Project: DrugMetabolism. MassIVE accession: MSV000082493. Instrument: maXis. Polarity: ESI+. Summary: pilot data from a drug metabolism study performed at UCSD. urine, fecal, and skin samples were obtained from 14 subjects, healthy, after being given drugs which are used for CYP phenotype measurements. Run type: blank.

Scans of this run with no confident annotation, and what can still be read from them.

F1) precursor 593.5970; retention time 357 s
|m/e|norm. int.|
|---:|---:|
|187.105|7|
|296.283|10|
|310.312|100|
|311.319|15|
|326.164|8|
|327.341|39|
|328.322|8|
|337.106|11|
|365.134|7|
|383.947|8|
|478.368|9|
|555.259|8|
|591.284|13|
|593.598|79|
Best ion formula, uncertain: C38H77N2O2+. Estimated probability 0.65.
Ranked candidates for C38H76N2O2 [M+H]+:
- CCCCCCCCCCCCCCCCCC(=O)NCCNC(=O)CCCCCCCCCCCCCCCCC 0.38
- CC(C)CCCCCCCCCCCCCCC(=O)NCCNC(=O)CCCCCCCCCCCCCCC(C)C 0.12
- none of these 0.50
Peak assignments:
- m/z 310.312 C20H40NO+
- m/z 328.322 C20H42NO2+
- m/z 593.598 C38H77N2O2+ (precursor)

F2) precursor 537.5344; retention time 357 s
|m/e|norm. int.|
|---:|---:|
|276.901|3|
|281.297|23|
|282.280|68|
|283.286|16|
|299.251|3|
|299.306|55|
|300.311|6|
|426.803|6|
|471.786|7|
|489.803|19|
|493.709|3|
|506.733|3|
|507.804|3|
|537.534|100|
[M+H]+ of C34H68N2O2; a weak lead is N-[2-(hexadecanoylamino)ethyl]hexadecanamide, CCCCCCCCCCCCCCCC(=O)NCCNC(=O)CCCCCCCCCCCCCCC or something close to it. This scan alone may not settle the call. Estimated probability 0.63.
Ranked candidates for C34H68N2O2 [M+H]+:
- N-[2-(hexadecanoylamino)ethyl]hexadecanamide, CCCCCCCCCCCCCCCC(=O)NCCNC(=O)CCCCCCCCCCCCCCC 0.63
- none of these 0.37
Peak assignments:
- m/z 282.280 C18H36NO+
- m/z 299.306 C18H39N2O+
- m/z 537.534 C34H69N2O2+ (precursor)

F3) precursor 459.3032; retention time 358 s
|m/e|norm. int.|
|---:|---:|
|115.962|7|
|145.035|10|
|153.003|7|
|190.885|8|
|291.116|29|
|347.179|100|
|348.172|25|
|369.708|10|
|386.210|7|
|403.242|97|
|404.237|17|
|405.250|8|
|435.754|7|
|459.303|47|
C28H44O3P+; most likely C28H43O3P as [M+H]+. No structure assigned. Class: Benzene and substituted derivatives. This scan alone may not settle the call. Estimated probability 0.89.
Ranked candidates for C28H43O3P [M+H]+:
- bis(2,4-ditert-butylphenyl) hydrogen phosphite, CC(C)(C)c1ccc(OP(O)Oc2ccc(C(C)(C)C)cc2C(C)(C)C)c(C(C)(C)C)c1 0.48
- bis(2,6-ditert-butylphenyl) hydrogen phosphite, CC(C)(C)c1cccc(C(C)(C)C)c1OP(O)Oc1c(C(C)(C)C)cccc1C(C)(C)C 0.03
- none of these 0.49
Peak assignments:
- m/z 291.116 C16H20O3P+
- m/z 347.179 C20H28O3P+
- m/z 403.242 C24H36O3P+
- m/z 405.250 C24H38O3P+
- m/z 459.303 C28H44O3P+ (precursor)

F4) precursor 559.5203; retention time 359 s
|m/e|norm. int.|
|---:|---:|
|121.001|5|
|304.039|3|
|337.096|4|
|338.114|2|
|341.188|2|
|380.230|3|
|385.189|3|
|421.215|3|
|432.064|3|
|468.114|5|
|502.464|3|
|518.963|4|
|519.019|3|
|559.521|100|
Best ion formula, uncertain: C34H68N2NaO2+. Another ion of the same compound would help confirm this.

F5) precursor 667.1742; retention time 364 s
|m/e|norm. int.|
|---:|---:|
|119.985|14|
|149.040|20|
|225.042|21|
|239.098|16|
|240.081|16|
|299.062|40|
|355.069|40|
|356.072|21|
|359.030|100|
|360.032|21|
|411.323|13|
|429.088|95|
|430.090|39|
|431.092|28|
Likely siloxane background ion. Estimated probability 0.95.

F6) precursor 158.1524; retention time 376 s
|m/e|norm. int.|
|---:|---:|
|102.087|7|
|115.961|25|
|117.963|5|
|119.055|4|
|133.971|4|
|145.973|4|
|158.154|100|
Best ion formula, uncertain: C9H20NO+.

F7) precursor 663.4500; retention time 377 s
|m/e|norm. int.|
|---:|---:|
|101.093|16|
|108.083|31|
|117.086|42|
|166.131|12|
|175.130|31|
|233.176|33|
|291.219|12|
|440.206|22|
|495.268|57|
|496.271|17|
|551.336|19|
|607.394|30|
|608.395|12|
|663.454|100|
Composition C42H64O4P+; not identified further. This scan alone may not settle the call.

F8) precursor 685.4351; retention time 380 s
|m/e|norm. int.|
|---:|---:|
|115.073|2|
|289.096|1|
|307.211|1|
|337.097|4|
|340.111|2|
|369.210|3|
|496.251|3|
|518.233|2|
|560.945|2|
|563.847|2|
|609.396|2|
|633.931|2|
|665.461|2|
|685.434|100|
Composition C42H63NaO4P+; not identified further. Another ion of the same compound would help confirm this.

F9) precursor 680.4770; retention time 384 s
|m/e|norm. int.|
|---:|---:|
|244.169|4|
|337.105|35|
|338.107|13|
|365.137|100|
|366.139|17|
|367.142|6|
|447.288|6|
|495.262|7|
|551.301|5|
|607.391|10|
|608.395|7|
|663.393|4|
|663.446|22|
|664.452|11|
Best ion formula, uncertain: C42H67NO4P+. This scan alone may not settle the call. Much of the strong signal is not assigned to this ion.

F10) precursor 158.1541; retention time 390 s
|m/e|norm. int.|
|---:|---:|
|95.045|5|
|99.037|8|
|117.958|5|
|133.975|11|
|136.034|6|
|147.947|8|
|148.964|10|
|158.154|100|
Best ion formula, uncertain: C9H20NO+.

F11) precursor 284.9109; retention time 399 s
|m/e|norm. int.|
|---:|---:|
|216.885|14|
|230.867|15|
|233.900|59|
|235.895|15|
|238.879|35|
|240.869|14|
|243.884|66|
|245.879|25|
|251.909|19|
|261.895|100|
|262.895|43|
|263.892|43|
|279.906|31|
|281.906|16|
Likely inorganic or metal-containing ion. This scan alone may not settle the call. Estimated probability 0.71.

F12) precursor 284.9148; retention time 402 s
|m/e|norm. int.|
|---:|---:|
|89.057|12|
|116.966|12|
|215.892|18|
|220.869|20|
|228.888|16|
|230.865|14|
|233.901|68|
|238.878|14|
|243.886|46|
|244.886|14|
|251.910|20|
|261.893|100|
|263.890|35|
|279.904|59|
Likely inorganic or metal-containing ion. This scan alone may not settle the call. Estimated probability 0.78.

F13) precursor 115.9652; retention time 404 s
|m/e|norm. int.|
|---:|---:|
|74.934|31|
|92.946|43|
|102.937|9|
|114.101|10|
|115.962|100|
Likely inorganic or metal-containing ion. Estimated probability 0.80.

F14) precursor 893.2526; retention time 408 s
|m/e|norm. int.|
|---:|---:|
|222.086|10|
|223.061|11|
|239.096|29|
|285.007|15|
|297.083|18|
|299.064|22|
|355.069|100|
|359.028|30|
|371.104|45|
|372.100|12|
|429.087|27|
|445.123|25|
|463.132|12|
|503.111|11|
Likely siloxane background ion. Estimated probability 0.95.

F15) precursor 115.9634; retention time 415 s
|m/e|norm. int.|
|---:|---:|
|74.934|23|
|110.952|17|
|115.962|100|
Likely inorganic or metal-containing ion. This scan alone may not settle the call. Estimated probability 0.78.
